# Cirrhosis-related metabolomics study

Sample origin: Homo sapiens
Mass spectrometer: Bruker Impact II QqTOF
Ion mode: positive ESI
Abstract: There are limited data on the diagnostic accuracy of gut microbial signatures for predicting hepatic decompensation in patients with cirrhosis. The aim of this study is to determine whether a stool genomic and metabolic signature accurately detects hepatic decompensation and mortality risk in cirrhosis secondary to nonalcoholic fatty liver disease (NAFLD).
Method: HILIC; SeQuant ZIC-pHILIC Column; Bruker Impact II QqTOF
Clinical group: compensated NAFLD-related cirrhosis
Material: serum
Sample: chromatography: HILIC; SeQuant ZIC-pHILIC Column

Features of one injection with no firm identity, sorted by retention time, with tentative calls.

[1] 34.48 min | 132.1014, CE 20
• 86.0967: 100 C5H12N+ (CH2O2 lost)
• 89.0704: 25
ID: Ion C6H14NO2+, likely [M+H]+ of C6H13NO2; structure open.
Candidates for C6H13NO2 [M+H]+, with the chance of each: Leucine, CC(C)CC(N)C(=O)O 13% | Isoleucine, CCC(C)C(N)C(=O)O 7% | other 80%

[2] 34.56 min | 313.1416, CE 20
• 91.0544: 100 C7H7+
• 149.0242: 22 C8H5O3+
• 311.1999: 35
ID: Likely Benzyl butyl phthalate, CCCCOC(=O)c1ccccc1C(=O)OCc1ccccc1 or a close isomer (C19H20O4, [M+H]+). Class: Benzene and substituted derivatives. A better scan would help confirm this.
Candidates for C19H20O4 [M+H]+, with the chance of each: Benzyl butyl phthalate, CCCCOC(=O)c1ccccc1C(=O)OCc1ccccc1 83% | other 17%

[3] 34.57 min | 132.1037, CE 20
• 69.0693: 17 C5H9+ (CH5NO2 lost)
• 86.0964: 100 C5H12N+ (CH2O2 lost)
ID: Ion formula C6H14NO2+; adduct and structure open. A better scan would help confirm this.
Candidates for C6H13NO2 [M+H]+, with the chance of each: Isoleucine, CCC(C)C(N)C(=O)O 13% | Leucine, CC(C)CC(N)C(=O)O 6% | other 81%

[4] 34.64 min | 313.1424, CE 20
• 91.0539: 100 C7H7+
• 311.1994: 32
ID: Tentatively Benzyl butyl phthalate, CCCCOC(=O)c1ccccc1C(=O)OCc1ccccc1 or a related isomer (C19H20O4, [M+H]+). Class: Benzene and substituted derivatives. A better scan would help confirm this.
Candidates for C19H20O4 [M+H]+, with the chance of each: Benzyl butyl phthalate, CCCCOC(=O)c1ccccc1C(=O)OCc1ccccc1 54% | 4-O-benzyl 1-O-butyl benzene-1,4-dicarboxylate, CCCCOC(=O)c1ccc(C(=O)OCc2ccccc2)cc1 4% | other 42%

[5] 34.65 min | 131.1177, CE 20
• 86.0955: 100 C5H12N+ (CH3NO lost)
• 89.0701: 17 C3H9N2O+ (C3H6 lost)
• 131.1182: 23 precursor
ID: Ion C6H15N2O+, likely [M+H]+ of C6H14N2O; structure open. A better scan would help confirm this.

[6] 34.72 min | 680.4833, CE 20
• 607.3926: 19 C38H56O4P+ (C4H11N lost)
• 608.3904: 11 C37H55NO4P+ (C5H12 lost)
• 663.4522: 100 C42H64O4P+ (NH3 lost)
• 664.4545: 49
• 665.4563: 12
ID: Best ion formula, uncertain: C42H67NO4P+.

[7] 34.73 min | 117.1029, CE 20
• 70.0646: 34 C4H8N+ (CH5NO lost)
• 72.0806: 100 C4H10N+ (CH3NO lost)
ID: Ion C5H13N2O+, likely [M+H]+ of C5H12N2O; structure open. A better scan would help confirm this.

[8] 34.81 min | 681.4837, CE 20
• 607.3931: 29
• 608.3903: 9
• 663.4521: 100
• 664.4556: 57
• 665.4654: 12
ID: Candidate ion formulas, none certain: C36H65N4O8+ (100% of fragment height); C41H65N2O6+ (100% of fragment height). Losses from the precursor: NH3 to 664.4556.

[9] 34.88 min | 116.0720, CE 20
• 70.0652: 31 C4H8N+ (CH2O2 lost)
• 72.0805: 100 C4H10N+ (CO2 lost)
• 114.0656: 22
ID: Ion C5H10NO2+, likely [M+H]+ of C5H9NO2; structure open.
Candidates for C5H9NO2 [M+H]+, with the chance of each: cyclopropyl(methyl)carbamic acid, CN(C(=O)O)C1CC1 5% | 4,4-dimethyl-1,3-oxazolidin-2-one, CC1(C)COC(=O)N1 5% | butylidenecarbamic acid, CCCC=NC(=O)O 3% | other 87%

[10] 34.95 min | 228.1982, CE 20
• 95.0856: 100 C7H11+
• 109.1012: 56 C8H13+
ID: Ion formula C13H26NO2+; adduct and structure open. A better scan would help confirm this.
